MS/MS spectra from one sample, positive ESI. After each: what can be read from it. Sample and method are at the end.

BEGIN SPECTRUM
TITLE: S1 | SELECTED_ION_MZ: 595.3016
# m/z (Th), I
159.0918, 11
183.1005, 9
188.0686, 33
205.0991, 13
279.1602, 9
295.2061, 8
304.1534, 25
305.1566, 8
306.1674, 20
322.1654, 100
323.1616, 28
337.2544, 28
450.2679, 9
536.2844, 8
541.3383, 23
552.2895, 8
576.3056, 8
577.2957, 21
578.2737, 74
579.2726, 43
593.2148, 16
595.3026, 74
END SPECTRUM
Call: By mass alone: 159.0918 C10H11N2+. Formula: undetermined. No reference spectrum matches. Observed at 5.5 min.

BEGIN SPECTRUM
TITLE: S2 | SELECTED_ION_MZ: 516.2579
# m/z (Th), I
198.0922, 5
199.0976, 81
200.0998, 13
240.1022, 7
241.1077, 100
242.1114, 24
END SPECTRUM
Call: Formula: undetermined. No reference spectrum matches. Observed at 5.6 min.

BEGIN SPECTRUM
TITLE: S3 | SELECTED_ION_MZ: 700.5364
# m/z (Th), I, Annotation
184.0738, 11, C9H12O4+•
226.2262, 6, 
236.0875, 5, 
244.2253, 16, 
245.2347, 6, 
259.2421, 15, C19H31+
264.1286, 5, 
276.2685, 100, C19H34N+
276.3176, 5, 
277.2711, 13, 
294.2790, 13, C19H36NO+
301.1769, 6, 
322.2775, 14, 
338.0971, 5, 
347.1309, 5, 
414.7691, 5, 
502.4628, 13, C33H60NO2+ (loss of C6H14O7)
503.4576, 7, 
504.4856, 7, 
521.4691, 7, 
641.2394, 5, 
683.5321, 6, 
END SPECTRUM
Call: Probably HexCer 33:2;O3, C39H73NO9, as [M+H]+. This scan alone may not settle the call. Estimated probability 0.71. Observed at 8.9 min.

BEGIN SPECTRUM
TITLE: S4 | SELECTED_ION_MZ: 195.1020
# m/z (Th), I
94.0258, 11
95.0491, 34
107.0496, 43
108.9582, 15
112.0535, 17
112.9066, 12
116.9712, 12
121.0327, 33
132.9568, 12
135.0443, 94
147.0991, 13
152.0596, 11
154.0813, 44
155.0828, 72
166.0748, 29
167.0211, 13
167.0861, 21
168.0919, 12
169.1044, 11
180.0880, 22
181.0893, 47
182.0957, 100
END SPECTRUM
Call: Best ion formula, uncertain: C11H15O3+. May be an in-source fragment. Much of the strong signal is not assigned to this ion. Observed at 5.7 min.

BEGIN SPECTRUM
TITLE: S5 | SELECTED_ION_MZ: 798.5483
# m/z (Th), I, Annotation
138.0583, 6, 
139.1422, 6, 
155.0068, 6, 
172.9749, 9, 
190.9953, 6, C2H8O8P+
211.1372, 13, 
303.2400, 7, 
308.2964, 12, C20H38NO+
326.3073, 16, 
345.2648, 6, C19H37O5+
386.1507, 6, C21H25NO4P+
387.7367, 7, 
433.0271, 6, 
495.6956, 6, 
520.5190, 7, 
538.5210, 100, C34H68NO3+
539.5190, 59, C38H67O+
540.5160, 9, C37H66NO+
576.5210, 6, C33H70NO6+
607.6174, 7, 
632.4985, 6, 
677.0309, 7, 
END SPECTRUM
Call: Probably PI-Cer 34:0;O3, C40H80NO12P, as [M+H]+. Estimated probability 0.76. Observed at 8.8 min.

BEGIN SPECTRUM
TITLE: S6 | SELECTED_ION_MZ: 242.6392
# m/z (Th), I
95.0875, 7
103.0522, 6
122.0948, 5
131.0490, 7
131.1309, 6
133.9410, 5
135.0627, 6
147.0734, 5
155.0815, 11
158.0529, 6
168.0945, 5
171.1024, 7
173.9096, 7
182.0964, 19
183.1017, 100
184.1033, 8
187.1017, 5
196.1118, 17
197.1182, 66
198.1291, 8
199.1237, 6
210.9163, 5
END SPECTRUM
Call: Formula: undetermined. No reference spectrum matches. Observed at 6.7 min.

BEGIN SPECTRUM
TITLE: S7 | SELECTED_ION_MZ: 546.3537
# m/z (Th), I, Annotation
86.0964, 8, C5H12N+
117.9930, 4, 
132.9890, 6, 
146.9835, 6, C4H4O4P+
184.0739, 100, C5H15NO4P+
185.0727, 9, 
186.0805, 4, 
189.1695, 4, 
197.1222, 4, 
211.1345, 9, 
216.0738, 5, 
248.9583, 5, 
256.2665, 7, 
316.1577, 4, 
339.2921, 7, 
361.2032, 4, 
386.8044, 5, 
388.8448, 6, 
478.2943, 5, C23H45NO7P+ (loss of C5H8)
485.2784, 4, 
509.3233, 5, 
546.3614, 19, C28H53NO7P+ precursor
END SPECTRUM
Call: A weak lead: LPC 20:3, C28H52NO7P, [M+H]+. Estimated probability 0.56. Observed at 6.6 min.

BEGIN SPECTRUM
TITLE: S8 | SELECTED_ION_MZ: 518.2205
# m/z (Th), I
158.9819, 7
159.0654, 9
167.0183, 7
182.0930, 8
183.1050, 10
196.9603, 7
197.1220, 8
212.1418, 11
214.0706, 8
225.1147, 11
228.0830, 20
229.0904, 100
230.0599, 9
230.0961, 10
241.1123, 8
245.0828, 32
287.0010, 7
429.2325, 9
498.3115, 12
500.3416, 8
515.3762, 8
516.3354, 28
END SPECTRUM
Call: By mass alone: 159.0654 C7H11O4+. Formula: undetermined. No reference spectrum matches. Observed at 5.6 min.

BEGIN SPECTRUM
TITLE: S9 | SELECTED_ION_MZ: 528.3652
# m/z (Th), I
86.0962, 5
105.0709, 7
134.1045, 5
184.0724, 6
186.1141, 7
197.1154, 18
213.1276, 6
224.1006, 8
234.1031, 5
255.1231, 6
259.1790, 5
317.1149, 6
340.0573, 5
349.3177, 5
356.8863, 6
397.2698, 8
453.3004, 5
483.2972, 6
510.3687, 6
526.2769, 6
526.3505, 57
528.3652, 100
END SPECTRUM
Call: Ion formula C30H51NNaO5+; adduct and structure open. This scan alone may not settle the call. Observed at 6.2 min.

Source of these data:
Source: Mus musculus
MS platform: impact
Extract: methanol-water (1:1)
Health: healthy
Method: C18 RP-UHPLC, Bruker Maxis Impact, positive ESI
Material: caecum tissue
Dataset: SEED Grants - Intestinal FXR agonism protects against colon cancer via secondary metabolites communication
